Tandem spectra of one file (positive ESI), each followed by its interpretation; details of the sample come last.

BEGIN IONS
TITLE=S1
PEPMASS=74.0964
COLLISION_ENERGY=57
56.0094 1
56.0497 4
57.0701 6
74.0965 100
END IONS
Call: Neutral losses: NH3 to 57.0701. Composition C4H12N+; not identified further. Class: Organonitrogen compounds. May be an in-source fragment. Confidence 1.00. RT 159 s.

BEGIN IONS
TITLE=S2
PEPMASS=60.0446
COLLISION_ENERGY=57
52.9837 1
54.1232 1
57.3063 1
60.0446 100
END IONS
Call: Composition C2H6NO+; not identified further. May be an in-source fragment. RT 167 s.

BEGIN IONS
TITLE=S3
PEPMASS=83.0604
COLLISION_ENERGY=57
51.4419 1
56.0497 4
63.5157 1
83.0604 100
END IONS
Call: Neutral losses: HCN to 56.0497. Likely formula C4H6N2 ([M+H]+, ion C4H7N2+). This scan alone may not settle the call. Confidence 0.75. RT 161 s.
Possible structures for C4H6N2 [M+H]+ (probability): Fomepizole, Cc1cn[nH]c1 (0.19); 1-Methylimidazole, Cn1ccnc1 (0.04); none of these (0.77)

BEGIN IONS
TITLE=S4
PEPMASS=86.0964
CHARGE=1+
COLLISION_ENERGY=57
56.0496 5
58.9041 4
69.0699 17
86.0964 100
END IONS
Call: Neutral losses: NH3 to 69.0699. Likely formula C5H11N ([M+H]+, ion C5H12N+). Confidence 0.72. RT 160 s.
Possible structures for C5H11N [M+H]+ (probability): Piperidine, C1CCNCC1 (0.14); 3-methylbut-3-en-2-amine, C=C(C)C(C)N (0.05); pentan-1-imine, CCCCC=N (0.03); none of these (0.78)

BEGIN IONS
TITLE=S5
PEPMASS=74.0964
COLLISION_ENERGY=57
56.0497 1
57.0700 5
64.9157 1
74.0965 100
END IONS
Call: Neutral losses: NH3 to 57.0700. Composition C4H12N+; not identified further. Class: Organonitrogen compounds. Confidence 1.00. RT 163 s.

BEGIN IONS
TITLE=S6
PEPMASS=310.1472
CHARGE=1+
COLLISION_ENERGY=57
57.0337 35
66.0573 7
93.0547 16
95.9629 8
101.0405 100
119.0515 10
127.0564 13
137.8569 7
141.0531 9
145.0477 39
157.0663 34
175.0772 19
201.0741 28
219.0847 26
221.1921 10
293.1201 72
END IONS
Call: Neutral losses: NH3 to 293.1201, C3H9NO2 to 219.0847. Low-mass fragments fit 93.0547 C3H9O3+, 57.0337 C3H5O+. No confident formula. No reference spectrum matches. RT 168 s.

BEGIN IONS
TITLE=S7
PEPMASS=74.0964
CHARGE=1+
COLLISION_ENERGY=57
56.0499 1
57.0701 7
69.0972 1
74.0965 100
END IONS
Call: Neutral losses: NH3 to 57.0701. Composition C4H12N+; not identified further. Class: Organonitrogen compounds. Confidence 1.00. RT 168 s.

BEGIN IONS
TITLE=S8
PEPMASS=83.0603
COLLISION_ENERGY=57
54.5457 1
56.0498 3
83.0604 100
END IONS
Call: Neutral losses: HCN to 56.0498. Likely formula C4H6N2 ([M+H]+, ion C4H7N2+). This scan alone may not settle the call. Confidence 0.75. RT 166 s.
Possible structures for C4H6N2 [M+H]+ (probability): Fomepizole, Cc1cn[nH]c1 (0.19); 1-Methylimidazole, Cn1ccnc1 (0.04); none of these (0.77)

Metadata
Sample origin: Homo sapiens
Instrument: Thermo Q Exactive HF hybrid Orbitrap
Study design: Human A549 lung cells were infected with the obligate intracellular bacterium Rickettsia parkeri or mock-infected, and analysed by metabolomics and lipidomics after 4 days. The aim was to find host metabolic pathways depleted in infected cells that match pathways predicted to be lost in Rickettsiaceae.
Sample metadata: material: A549 cells; time: 4 days; strain: A549; treatment: mock infection (DMEM only); genotype: Human
Dataset: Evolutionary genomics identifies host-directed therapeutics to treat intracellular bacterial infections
